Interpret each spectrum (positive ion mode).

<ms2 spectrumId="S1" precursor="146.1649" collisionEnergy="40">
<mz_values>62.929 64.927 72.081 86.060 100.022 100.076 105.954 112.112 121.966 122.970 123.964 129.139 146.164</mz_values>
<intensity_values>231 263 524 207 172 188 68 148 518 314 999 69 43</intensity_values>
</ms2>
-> The ion is C7H20N3+. Much of the strong signal is not assigned to this ion. The spectrum may be mixed. Elutes at 8.4 min.

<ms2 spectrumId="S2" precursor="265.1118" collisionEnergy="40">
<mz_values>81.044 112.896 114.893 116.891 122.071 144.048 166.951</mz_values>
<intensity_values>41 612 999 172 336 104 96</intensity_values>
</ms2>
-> The ion is C12H17N4OS+. Much of the strong signal is not assigned to this ion. The spectrum may be mixed. Elutes at 8.5 min.

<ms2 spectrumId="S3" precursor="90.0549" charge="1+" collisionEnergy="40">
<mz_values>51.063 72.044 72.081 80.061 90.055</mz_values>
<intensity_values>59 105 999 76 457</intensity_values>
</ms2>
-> Tentative composition C3H8NO2+. Elutes at 8.5 min.

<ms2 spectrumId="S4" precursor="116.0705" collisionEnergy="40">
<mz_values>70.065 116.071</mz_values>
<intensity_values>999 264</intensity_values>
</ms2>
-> [M+H]+ of C5H9NO2; probably Proline, O=C(O)C1CCCN1 or a near isomer. Class: Carboxylic acids and derivatives. Confidence 0.84. Elutes at 8.5 min.
Ranked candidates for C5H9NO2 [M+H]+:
Proline, O=C(O)C1CCCN1 0.49
other 0.51

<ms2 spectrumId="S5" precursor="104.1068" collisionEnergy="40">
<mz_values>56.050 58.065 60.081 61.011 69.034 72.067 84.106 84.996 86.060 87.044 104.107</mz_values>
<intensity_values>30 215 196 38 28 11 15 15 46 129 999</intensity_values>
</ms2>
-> [M]+ of C5H14NO; probably Choline, C[N+](C)(C)CCO or a near isomer. Class: Organonitrogen compounds. Confidence 0.80. Elutes at 8.5 min.
Ranked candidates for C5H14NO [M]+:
Choline, C[N+](C)(C)CCO 0.47
other 0.53

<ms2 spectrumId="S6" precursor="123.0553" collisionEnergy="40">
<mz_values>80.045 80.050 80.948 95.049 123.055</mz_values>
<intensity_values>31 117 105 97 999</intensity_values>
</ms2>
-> C6H7N2O+; most likely C6H6N2O as [M+H]+. No structure assigned. The spectrum may be mixed. Elutes at 8.5 min.

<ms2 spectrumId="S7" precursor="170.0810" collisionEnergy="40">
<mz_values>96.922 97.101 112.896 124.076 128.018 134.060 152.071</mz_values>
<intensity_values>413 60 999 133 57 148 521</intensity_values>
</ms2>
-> C8H12NO3+; most likely C8H11NO3 as [M+H]+. No structure assigned. Much of the strong signal is not assigned to this ion. The spectrum may be mixed. Elutes at 8.5 min.

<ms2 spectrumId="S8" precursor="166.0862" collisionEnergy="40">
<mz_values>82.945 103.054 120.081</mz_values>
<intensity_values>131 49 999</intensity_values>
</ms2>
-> Likely Phenylalanine, NC(Cc1ccccc1)C(=O)O (C9H11NO2, [M+H]+). Class: Carboxylic acids and derivatives. Confidence 0.77. Elutes at 8.6 min.
Ranked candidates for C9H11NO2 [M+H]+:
Phenylalanine, NC(Cc1ccccc1)C(=O)O 0.77
other 0.23

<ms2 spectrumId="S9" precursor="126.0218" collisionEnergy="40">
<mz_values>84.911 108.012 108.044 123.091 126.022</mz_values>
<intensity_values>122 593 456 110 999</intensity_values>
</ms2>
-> Tentative composition C2H8NO3S+. Elutes at 8.6 min.

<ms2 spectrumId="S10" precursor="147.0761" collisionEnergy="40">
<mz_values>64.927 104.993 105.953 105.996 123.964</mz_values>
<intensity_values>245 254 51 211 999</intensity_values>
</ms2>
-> The ion is C5H11N2O3+. Much of the strong signal is not assigned to this ion. Elutes at 8.6 min.

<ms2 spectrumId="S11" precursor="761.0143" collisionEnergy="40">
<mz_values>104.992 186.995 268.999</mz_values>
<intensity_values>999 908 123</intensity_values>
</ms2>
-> Probably not a sample metabolite as such: salt cluster ion, C18H27O18Na10+. Confidence 0.85. Elutes at 8.8 min.

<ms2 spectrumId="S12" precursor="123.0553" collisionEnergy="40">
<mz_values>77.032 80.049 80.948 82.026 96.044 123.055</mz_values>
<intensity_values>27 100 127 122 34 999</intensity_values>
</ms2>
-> The ion is C6H7N2O+. Elutes at 8.9 min.

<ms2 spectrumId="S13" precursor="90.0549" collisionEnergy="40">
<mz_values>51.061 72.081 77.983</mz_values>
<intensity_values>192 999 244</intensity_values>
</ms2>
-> The ion is C3H8NO2+. Much of the strong signal is not assigned to this ion. Elutes at 8.9 min.

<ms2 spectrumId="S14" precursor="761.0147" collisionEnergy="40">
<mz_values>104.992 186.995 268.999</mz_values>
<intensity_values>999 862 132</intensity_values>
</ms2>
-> Probably not a sample metabolite as such: salt cluster ion, C18H27O18Na10+. Confidence 0.85. Elutes at 9.0 min.

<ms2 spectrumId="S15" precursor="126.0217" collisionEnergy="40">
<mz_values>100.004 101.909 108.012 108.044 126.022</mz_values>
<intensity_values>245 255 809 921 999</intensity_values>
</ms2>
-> Likely Taurine, NCCS(=O)(=O)O (C2H7NO3S, [M+H]+). Elutes at 9.2 min.

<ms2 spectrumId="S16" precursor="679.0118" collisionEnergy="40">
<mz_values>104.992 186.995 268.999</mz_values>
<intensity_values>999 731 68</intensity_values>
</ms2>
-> Probably not a sample metabolite as such: salt cluster ion, C16H24O16Na9+. Confidence 0.62. Elutes at 9.2 min.

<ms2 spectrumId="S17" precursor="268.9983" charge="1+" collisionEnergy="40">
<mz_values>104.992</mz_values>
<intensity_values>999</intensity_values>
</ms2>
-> Probably not a sample metabolite as such: salt cluster ion, C6H9O6Na4+. A better scan would help confirm this. Confidence 0.95. Elutes at 9.2 min.

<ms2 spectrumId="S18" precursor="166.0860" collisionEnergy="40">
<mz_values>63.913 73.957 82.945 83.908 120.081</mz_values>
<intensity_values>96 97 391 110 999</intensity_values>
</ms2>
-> C9H12NO2+; most likely C9H11NO2 as [M+H]+. No structure assigned. Confidence 0.78. The spectrum may be mixed. Elutes at 9.2 min.
Ranked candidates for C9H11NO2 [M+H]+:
Phenylalanine, NC(Cc1ccccc1)C(=O)O 0.17
other 0.83

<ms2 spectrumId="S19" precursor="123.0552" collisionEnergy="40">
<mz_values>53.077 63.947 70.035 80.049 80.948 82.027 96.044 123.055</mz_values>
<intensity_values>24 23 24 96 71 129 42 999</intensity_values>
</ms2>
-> The ion is C6H7N2O+. Elutes at 9.4 min.

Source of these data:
Sample origin: Mus musculus
Instrument: Thermo Q Exactive Plus Orbitrap
Material: bone marrow-derived macrophages
Genotype: wild type
Treatment: IL-4
Dose: 20 ng/mL
Time: 16 hours
Study: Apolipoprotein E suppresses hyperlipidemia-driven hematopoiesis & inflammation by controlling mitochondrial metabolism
